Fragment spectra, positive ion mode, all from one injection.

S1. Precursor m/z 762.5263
strong (>30%): 467.371 [C28H51O5+] 184.071 589.484 [C37H65O5+] 109.101 [C8H13+] 239.240
medium (5-30%): 277.217 [C18H29O2+] 111.117 [C8H15+] 313.275 [C19H37O3+] 208.178 571.468 630.410 [C33H61NO8P+] 272.157 573.490 [C37H65O4+] 135.078
Annotation: Tentative composition C40H77NO10P+. Estimated probability 0.81. RT 8.4 min.

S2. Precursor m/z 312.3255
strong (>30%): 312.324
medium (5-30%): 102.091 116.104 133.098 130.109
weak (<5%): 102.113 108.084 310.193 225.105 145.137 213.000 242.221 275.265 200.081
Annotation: Tentative composition C20H42NO+. RT 8.4 min.

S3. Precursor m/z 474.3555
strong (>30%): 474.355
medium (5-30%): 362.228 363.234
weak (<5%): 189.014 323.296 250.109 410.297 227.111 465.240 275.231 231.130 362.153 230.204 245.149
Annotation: Tentative composition C29H48NO4+. A better scan would help confirm this. RT 8.4 min.

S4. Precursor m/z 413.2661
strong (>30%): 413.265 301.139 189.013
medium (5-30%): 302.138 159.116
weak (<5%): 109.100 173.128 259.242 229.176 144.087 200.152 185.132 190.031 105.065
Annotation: Tentatively Dioctyl Phthalate, CCCCCCCCOC(=O)c1ccccc1C(=O)OCCCCCCCC or a related isomer (C24H38O4, [M+Na]+). RT 8.5 min.

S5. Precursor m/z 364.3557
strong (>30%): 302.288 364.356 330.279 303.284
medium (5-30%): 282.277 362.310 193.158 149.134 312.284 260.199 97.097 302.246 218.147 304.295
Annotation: Formula: undetermined. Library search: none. RT 8.5 min.

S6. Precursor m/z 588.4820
strong (>30%): 168.101 [C9H14NO2+] 570.476 [C33H64NO6+ loss of H2O] 154.087 [C8H12NO2+] 186.112 [C9H16NO3+] 156.099 556.462 [C32H62NO6+ loss of CH4O] 137.062 538.451 [C32H60NO5+ loss of CH6O2]
medium (5-30%): 172.096 [C8H14NO3+] 204.126 136.073 558.021 569.497 539.451
Annotation: C33H66NO7+; most likely C33H65NO7 as [M+H]+. No structure assigned. Estimated probability 0.81. RT 8.5 min.

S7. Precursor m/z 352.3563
strong (>30%): 270.279 [C17H36NO+ loss of C6H10] 352.357
medium (5-30%): 271.282 102.089
weak (<5%): 149.021 100.078 350.351 350.247 158.158 187.080 251.045 116.105 130.123 282.316
Annotation: Tentatively N-cyclohexylheptadecanamide, CCCCCCCCCCCCCCCCC(=O)NC1CCCCC1 or a related isomer (C23H45NO, [M+H]+). A better scan would help confirm this. Estimated probability 0.50. RT 8.6 min.
Structure candidates for C23H45NO [M+H]+, most likely first: N-cyclohexylheptadecanamide, CCCCCCCCCCCCCCCCC(=O)NC1CCCCC1, p=31%; CCCCCCCCCCCCCCCC(=O)N(C)C1CCCCC1 (in silico), p=4%; not listed, p=65%

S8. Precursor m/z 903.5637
strong (>30%): 625.260 903.563 [C55H75N4O7+ (precursor)] 565.248 [C33H33N4O5+] 626.267 538.254 [C29H36N3O7+]
medium (5-30%): 885.534 [C55H71N3O7+•] 539.256 607.254 [C35H35N4O6+] 886.547 537.236 503.243 624.274 [C36H38N3O7+] 581.294 581.261 [C35H37N2O6+]
Annotation: Tentative composition C55H75N4O7+. Estimated probability 0.54. RT 8.6 min.
Structure candidates for C55H74N4O7 [M+H]+, most likely first: C=Cc1c(C)c2cc3nc(c4c5nc(cc6[nH]c(cc1[nH]2)c(C)c6CC)C(C)=C5C(=O)OC4(O)C(=O)OC)C(CCC(=O)OCC=C(C)CCCC(C)CCCC(C)CCCC(C)C)C3C, p=13%; not listed, p=87%

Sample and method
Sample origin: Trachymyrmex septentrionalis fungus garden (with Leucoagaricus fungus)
MS platform: maXis
Method: UPLC C18 reversed phase, maXis Q-TOF, ESI positive
Setting: North Carolina (colony collection site)
Health: healthy
Material: fungus garden
Latitude and longitude as deposited: 34.58 N, 78.45 W
Extract: dichloromethane-methanol 2:1
Data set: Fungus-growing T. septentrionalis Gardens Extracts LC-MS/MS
Tags: Trachymyrmex septentrionalis
